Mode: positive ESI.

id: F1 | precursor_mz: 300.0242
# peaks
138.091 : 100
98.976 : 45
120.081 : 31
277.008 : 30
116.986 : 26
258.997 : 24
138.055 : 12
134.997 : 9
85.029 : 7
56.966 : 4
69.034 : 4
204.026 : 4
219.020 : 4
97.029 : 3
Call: By mass alone: 85.029 C4H5O2+. Energy setting: 27.5.

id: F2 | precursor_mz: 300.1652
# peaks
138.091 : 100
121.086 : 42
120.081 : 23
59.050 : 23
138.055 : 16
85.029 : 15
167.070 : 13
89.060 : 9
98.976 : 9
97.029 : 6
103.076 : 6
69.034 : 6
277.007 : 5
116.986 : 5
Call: Candidate ion formulas, none certain: C11H26NO8+ (score 0.76, explains 70%). Under C11H26NO8+: assigned ions: 167.070 C9H11O3+, 121.086 C5H13O3+, 103.076 C5H11O2+, 97.029 C5H5O2+, 89.060 C4H9O2+, 85.029 C4H5O2+, 69.034 C4H5O+, 59.050 C3H7O+. Energy setting: 27.5.

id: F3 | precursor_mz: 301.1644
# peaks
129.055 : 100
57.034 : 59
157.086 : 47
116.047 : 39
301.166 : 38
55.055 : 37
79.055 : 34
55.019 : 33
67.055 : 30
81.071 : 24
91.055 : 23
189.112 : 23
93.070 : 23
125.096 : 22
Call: Likely formula C15H24O6 ([M+H]+, ion C15H25O6+). Estimated probability 0.83. Energy setting: 27.5.
Ranked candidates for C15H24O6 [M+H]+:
  49% bis(oxiran-2-ylmethyl) nonanedioate, O=C(CCCCCCCC(=O)OCC1CO1)OCC1CO1
  5% 2-[[2,3-bis(oxiran-2-ylmethoxy)cyclohexyl]oxymethyl]oxirane, C1CC(OCC2CO2)C(OCC2CO2)C(OCC2CO2)C1
  46% not listed
Peak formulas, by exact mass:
  m/z 301.166 C15H25O6+ (precursor)
  m/z 189.112 C9H17O4+
  m/z 157.086 C8H13O3+
  m/z 129.055 C6H9O3+
  m/z 125.096 C8H13O+
  m/z 93.070 C7H9+
  m/z 91.055 C7H7+
  m/z 81.071 C6H9+
  m/z 79.055 C6H7+
  m/z 67.055 C5H7+
  m/z 57.034 C3H5O+
  m/z 55.055 C4H7+
  m/z 55.019 C3H3O+

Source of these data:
Species named by the depositors: Callistemon rigidus
Instrument: Q Exactive
Data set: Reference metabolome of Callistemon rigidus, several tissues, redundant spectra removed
